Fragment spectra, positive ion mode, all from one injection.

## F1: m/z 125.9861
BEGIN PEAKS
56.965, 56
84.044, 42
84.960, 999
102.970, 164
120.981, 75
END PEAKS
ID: Probably not a sample metabolite as such: calcium adduct ion, CaC3H4NO2+. RT = 134 s

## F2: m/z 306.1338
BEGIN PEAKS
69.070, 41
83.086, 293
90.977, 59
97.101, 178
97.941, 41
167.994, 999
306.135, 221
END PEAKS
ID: Tentative composition C17H24NS2+. RT = 134 s.
Annotated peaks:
- 69.070 C5H9+
- 83.086 C6H11+
- 97.101 C7H13+
- 167.994 C7H6NS2+ (C10H18 lost)
- 306.135 C17H24NS2+ precursor

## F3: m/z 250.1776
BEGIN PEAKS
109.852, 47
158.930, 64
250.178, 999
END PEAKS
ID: Tentative composition C13H25NNaO2+. This ion alone may not settle the call. RT = 135 s

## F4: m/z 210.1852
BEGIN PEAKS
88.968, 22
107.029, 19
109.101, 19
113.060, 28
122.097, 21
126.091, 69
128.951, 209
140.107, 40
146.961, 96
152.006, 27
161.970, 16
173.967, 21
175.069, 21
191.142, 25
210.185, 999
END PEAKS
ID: Reads as inorganic or metal-containing ion. RT = 135 s

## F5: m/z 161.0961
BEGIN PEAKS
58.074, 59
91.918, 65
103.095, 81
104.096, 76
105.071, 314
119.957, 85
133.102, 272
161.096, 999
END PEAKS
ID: Composition C11H13O+; not identified further. This scan alone may not settle the call. RT = 139 s.
Annotated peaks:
- 105.071 C8H9+ (C3H4O lost)
- 133.102 C10H13+ (CO lost)
- 161.096 C11H13O+ precursor
Ranked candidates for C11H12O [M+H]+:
- 4,7-dimethyl-1,3-dihydroinden-2-one, Cc1ccc(C)c2c1CC(=O)C2 0.06
- tetracyclo[5.3.1.02,4.08,10]undec-5-en-11-one, O=C1C2C=CC3CC3C1C1CC21 0.05
- not listed 0.89

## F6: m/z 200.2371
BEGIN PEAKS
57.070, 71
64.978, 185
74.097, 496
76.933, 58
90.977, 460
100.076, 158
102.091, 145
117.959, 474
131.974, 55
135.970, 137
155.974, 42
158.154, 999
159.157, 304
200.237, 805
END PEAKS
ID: Composition C13H30N+; not identified further. Much of the strong signal is not assigned to this ion. RT = 140 s

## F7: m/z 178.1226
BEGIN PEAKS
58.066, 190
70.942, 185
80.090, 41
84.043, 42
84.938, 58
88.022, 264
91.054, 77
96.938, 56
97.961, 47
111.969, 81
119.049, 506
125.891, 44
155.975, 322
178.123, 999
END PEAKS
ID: Composition C11H16NO+; not identified further. RT = 140 s

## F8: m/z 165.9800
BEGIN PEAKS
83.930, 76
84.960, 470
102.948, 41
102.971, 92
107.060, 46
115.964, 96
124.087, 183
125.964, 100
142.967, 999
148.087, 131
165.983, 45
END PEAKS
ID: Reads as inorganic or metal-containing ion. RT = 141 s

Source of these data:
Instrument: Q Exactive
Study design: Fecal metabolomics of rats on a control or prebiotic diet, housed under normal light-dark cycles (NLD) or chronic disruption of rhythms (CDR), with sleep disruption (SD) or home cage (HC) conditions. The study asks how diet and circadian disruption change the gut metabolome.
Run type: blank
Data set: ONR Primary - Rat - fecal
Repository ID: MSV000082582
